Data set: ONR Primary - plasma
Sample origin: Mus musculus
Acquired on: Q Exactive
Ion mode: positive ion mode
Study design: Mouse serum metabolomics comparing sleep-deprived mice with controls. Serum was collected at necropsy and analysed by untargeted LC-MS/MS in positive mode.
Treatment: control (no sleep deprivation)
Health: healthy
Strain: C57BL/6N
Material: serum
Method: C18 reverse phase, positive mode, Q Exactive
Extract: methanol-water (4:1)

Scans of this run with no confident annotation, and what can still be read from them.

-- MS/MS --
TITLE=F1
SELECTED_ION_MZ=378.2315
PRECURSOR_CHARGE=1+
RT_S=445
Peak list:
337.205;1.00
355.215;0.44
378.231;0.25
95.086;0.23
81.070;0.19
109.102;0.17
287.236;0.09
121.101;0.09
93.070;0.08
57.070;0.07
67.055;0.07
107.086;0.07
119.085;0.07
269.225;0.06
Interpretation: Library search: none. Formula: undetermined. Small ions: 121.101 C9H13+, 109.102 C8H13+, 107.086 C8H11+, 95.086 C7H11+, 93.070 C7H9+, 81.070 C6H9+, 67.055 C5H7+, 57.070 C4H9+.

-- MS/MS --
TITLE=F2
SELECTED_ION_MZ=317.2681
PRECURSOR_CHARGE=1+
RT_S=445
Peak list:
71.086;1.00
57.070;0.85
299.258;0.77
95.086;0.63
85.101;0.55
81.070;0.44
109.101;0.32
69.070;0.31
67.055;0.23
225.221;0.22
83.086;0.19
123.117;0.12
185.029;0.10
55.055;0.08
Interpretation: Tentatively the lipid MG 15:0 (C18H36O4, [M+H]+). (p = 0.69)

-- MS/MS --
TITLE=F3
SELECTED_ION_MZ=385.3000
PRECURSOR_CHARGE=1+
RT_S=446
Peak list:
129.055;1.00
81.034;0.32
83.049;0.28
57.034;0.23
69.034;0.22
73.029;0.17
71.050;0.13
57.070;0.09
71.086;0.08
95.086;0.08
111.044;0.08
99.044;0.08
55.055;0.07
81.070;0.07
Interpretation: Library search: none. Formula: undetermined. Small ions: 129.055 C6H9O3+, 83.049 C5H7O+, 81.034 C5H5O+, 73.029 C3H5O2+, 71.050 C4H7O+, 69.034 C4H5O+, 57.070 C4H9+, 57.034 C3H5O+.

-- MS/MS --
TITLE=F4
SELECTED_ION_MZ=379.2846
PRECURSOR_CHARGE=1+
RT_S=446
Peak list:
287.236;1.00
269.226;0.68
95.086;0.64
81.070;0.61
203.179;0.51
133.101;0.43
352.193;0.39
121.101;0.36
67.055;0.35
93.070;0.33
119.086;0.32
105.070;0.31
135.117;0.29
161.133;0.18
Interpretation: Ion C23H39O4+, likely [M+H]+ of C23H38O4; structure open. Class: Glycerolipids. (p = 0.96)

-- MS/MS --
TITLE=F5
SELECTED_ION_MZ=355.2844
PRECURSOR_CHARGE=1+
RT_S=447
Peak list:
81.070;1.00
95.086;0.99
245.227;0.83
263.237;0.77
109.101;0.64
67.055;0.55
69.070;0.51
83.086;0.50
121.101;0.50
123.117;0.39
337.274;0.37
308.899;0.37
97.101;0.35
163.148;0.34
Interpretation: Ion C21H39O4+, likely [M+H]+ of C21H38O4; structure open. (p = 0.96)

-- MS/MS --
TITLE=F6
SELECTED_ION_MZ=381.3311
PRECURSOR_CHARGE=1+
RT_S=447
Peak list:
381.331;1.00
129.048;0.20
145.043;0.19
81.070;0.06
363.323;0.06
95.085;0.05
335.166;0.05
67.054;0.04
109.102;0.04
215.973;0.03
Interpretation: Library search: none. Formula: undetermined. Small ions: 109.102 C8H13+, 95.085 C7H11+, 81.070 C6H9+, 67.054 C5H7+.

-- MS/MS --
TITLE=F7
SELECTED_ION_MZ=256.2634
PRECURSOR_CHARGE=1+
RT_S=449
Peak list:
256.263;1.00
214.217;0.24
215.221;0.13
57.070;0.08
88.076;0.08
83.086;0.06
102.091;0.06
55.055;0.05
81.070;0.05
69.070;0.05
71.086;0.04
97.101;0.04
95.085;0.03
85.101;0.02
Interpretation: Tentatively amylamine-C11:0, CCCCCCCCCCC(=O)NCCCCC or a related isomer (C16H33NO, [M+H]+). Class: Fatty Acyls. (p = 0.54)

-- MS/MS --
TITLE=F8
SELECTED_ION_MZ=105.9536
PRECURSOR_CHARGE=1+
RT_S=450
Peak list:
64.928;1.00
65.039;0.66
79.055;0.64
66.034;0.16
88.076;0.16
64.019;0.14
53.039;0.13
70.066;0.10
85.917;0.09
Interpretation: Reads as inorganic or metal-containing ion. A better scan would help confirm this. (p = 0.78)

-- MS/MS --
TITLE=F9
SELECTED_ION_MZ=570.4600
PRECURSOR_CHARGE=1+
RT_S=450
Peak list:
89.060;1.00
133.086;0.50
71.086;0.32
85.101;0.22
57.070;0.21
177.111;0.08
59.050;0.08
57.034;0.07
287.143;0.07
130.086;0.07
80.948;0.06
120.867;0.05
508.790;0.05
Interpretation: Tentatively CCCCCCCCCCCCCOCCOCCOCCOCCOCCOCCOCCOCCO or a related isomer (C29H60O9, [M+NH4]+). Class: Organooxygen compounds. (p = 0.53).
Structure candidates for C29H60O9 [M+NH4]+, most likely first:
- CCCCCCCCCCCCCOCCOCCOCCOCCOCCOCCOCCOCCO 0.53
- CC(C)CCCCCCCCCCOCCOCCOCCOCCOCCOCCOCCOCCO 0.05
- CCCCCCCCCCCC(C)OCCOCCOCCOCCOCCOCCOCCOCCO 0.04
- none of these 0.38

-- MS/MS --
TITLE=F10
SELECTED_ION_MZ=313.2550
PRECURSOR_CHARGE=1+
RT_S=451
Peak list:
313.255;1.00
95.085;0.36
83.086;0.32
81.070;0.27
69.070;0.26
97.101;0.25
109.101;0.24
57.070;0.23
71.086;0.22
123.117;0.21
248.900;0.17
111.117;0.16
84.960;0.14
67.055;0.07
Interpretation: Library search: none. Candidate ion formulas, none certain: C19H37OS+ (87% of fragment height). Small ions: 109.101 C8H13+, 97.101 C7H13+, 95.085 C7H11+, 83.086 C6H11+, 81.070 C6H9+, 71.086 C5H11+, 69.070 C5H9+, 57.070 C4H9+.

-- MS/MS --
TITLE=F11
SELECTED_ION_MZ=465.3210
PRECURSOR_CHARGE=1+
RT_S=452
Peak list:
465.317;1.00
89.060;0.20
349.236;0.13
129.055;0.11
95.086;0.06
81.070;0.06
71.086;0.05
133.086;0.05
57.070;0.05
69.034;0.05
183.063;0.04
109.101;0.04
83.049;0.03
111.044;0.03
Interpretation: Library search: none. Candidate ion formulas, none certain: C27H45O6+ (83% of fragment height). Small ions: 133.086 C6H13O3+, 129.055 C6H9O3+, 95.086 C7H11+, 89.060 C4H9O2+, 81.070 C6H9+, 71.086 C5H11+, 69.034 C4H5O+, 57.070 C4H9+.

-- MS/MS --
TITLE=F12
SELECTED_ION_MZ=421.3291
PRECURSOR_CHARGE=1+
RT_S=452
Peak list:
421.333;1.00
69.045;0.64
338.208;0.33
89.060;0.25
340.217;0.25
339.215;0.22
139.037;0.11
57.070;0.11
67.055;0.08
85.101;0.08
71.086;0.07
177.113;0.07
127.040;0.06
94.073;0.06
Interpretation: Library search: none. Formula: undetermined. Small ions: 89.060 C4H9O2+, 85.101 C6H13+, 71.086 C5H11+, 69.045 C3H5N2+, 67.055 C5H7+, 57.070 C4H9+.

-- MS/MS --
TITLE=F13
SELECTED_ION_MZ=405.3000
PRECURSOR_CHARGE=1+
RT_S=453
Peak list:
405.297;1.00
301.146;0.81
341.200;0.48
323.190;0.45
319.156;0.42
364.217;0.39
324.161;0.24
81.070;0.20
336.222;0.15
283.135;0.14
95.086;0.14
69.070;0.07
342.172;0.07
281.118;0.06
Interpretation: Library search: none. Formula: undetermined. Small ions: 95.086 C7H11+, 81.070 C6H9+, 69.070 C5H9+.

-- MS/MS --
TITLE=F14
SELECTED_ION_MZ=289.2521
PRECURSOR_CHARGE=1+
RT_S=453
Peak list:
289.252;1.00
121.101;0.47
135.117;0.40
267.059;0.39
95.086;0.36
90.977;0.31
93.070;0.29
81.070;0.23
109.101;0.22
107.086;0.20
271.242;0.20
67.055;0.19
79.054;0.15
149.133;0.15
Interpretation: Ion C20H33O+, likely [M+H-H2O]+ of C20H34O2; structure open. Class: Fatty Acyls. (p = 0.80)

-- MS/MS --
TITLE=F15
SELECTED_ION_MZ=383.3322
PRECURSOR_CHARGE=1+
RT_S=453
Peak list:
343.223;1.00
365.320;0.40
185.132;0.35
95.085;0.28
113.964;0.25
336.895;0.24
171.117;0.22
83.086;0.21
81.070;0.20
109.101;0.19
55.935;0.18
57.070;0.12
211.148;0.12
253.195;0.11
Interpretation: Tentative composition C27H43O+. Class: Steroids and steroid derivatives. (p = 0.69).
Structure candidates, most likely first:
- CC(C)CCCC(C)C1CC=C2C3=C(CCC21C)C1(C)CCC(O)CC1=CC3 as [M+H]+ 0.20
- 25-Dehydrovitamin D3, C=C(C)CCCC(C)C1CCC2C(=CC=C3CC(O)CCC3=C)CCCC21C as [M+H]+ 0.06
- alfacalcidol, C=C1C(=CC=C2CCCC3(C)C2CCC3C(C)CCCC(C)C)CC(O)CC1O as [M+H-H2O]+ 0.05
- none of these 0.69

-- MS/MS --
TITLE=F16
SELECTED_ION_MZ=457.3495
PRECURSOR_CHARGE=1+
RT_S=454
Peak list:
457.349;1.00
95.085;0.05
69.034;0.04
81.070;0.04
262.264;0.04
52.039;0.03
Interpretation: Ion C24H50NaO6+, likely [M+Na]+ of C24H50O6; structure open. Class: Organooxygen compounds. This ion alone may not settle the call. (p = 0.89)

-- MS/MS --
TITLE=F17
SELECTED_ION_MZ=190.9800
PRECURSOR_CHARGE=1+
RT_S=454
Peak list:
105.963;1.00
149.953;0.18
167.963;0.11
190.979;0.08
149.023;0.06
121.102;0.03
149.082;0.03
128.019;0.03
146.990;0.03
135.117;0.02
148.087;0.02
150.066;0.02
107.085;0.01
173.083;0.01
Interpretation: Reads as inorganic or metal-containing ion. A better scan would help confirm this. (p = 0.73)

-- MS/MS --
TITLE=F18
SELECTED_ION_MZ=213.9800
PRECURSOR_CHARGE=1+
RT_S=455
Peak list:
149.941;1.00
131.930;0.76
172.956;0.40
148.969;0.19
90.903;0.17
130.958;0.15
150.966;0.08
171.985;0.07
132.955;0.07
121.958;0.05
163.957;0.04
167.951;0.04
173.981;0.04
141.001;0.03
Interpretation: Reads as inorganic or metal-containing ion. (p = 0.80)

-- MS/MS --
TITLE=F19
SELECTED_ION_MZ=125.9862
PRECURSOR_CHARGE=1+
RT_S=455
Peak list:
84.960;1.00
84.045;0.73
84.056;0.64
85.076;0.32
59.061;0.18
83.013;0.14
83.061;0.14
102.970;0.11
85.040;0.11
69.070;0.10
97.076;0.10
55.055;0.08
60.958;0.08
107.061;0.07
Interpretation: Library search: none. Formula: undetermined.

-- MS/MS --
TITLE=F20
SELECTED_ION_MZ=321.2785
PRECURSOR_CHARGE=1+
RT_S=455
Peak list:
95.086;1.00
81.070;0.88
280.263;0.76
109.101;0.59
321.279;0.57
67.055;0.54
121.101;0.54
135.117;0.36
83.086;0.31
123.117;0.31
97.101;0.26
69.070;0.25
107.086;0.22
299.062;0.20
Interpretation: Tentatively the lipid FA 20:2;O methyl ester (C21H38O3, [M+H-H2O]+). (p = 0.81)

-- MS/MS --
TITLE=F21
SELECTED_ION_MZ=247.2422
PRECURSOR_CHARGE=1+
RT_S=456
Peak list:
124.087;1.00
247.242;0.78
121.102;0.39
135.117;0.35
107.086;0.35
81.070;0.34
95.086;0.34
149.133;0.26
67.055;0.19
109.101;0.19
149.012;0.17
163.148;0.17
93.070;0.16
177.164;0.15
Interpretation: The ion is C18H31+. (p = 1.00).
Structure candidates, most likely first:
- octadeca-7,9,12-trien-6-ol, CCCCCC=CCC=CC=CC(O)CCCCC as [M+H-H2O]+ 0.16
- octadeca-9,12,15-trien-8-ol, CCC=CCC=CCC=CC(O)CCCCCCC as [M+H-H2O]+ 0.08
- octadeca-3,6,9,12-tetraene, CCC=CCC=CCC=CCC=CCCCCC as [M+H]+ 0.06
- none of these 0.70

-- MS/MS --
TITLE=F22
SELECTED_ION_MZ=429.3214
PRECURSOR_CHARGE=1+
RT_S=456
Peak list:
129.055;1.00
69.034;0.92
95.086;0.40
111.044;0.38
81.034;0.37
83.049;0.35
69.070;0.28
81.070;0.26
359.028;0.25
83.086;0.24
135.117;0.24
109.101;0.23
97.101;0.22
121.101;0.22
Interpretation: Tentatively Sorbitan monooleate, CCCCCCCCC=CCCCCCCCC(=O)OCC(O)C1OCC(O)C1O or a related isomer (C24H44O6, [M+H]+). Class: Fatty Acyls. (p = 0.52).
Structure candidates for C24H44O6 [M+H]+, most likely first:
- Sorbitan monooleate, CCCCCCCCC=CCCCCCCCC(=O)OCC(O)C1OCC(O)C1O 0.49
- CCCCCCCCC=CCCCCCCCC(=O)OC(CO)C1OCC(O)C1O 0.05
- none of these 0.46

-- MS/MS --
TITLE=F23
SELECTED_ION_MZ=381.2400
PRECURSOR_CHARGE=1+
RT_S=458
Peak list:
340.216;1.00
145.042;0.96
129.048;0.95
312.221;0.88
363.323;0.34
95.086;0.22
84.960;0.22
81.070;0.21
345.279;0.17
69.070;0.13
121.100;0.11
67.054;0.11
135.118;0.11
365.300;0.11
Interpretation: Tentative composition C23H34NaO3+. This ion alone may not settle the call.

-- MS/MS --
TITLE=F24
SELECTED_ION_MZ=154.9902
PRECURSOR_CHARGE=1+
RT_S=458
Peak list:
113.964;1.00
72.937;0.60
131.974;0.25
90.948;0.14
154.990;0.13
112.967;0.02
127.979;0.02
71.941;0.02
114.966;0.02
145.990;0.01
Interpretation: Reads as inorganic or metal-containing ion. (p = 0.80)

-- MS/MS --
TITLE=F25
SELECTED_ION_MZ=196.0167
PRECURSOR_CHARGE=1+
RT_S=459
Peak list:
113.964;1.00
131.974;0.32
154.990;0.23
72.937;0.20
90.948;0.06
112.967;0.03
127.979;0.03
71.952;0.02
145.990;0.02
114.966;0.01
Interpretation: Reads as inorganic or metal-containing ion. (p = 0.80)

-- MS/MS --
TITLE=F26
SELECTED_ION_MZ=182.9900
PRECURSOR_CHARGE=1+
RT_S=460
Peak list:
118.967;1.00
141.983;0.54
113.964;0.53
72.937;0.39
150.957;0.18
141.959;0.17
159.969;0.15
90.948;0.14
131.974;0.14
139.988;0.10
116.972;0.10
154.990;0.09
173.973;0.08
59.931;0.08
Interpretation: Reads as inorganic or metal-containing ion. (p = 0.80)

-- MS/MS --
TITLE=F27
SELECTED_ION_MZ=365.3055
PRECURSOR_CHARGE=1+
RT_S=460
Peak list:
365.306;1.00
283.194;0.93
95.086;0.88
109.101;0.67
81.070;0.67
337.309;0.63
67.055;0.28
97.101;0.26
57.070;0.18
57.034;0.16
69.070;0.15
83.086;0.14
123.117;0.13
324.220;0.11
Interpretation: The ion is C23H41O3+. (p = 0.98)

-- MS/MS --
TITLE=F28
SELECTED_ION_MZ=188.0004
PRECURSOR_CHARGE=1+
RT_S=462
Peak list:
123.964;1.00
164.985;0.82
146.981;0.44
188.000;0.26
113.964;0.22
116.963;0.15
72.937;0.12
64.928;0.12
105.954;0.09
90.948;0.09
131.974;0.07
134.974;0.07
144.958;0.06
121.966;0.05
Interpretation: Reads as inorganic or metal-containing ion. (p = 0.80)

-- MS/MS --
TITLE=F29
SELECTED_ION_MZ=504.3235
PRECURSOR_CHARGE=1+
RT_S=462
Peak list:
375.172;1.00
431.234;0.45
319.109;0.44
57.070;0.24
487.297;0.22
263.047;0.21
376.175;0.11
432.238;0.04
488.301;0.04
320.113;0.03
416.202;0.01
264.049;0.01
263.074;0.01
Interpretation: [M+NH4]+ of C29H43O4P; best candidate, uncertain: CC(C)(C)c1cc2c(c(C(C)(C)C)c1)OP(=O)(O)Oc1c(cc(C(C)(C)C)cc1C(C)(C)C)C2. (p = 0.62).
Structure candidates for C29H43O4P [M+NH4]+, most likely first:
- CC(C)(C)c1cc2c(c(C(C)(C)C)c1)OP(=O)(O)Oc1c(cc(C(C)(C)C)cc1C(C)(C)C)C2 0.62
- none of these 0.38
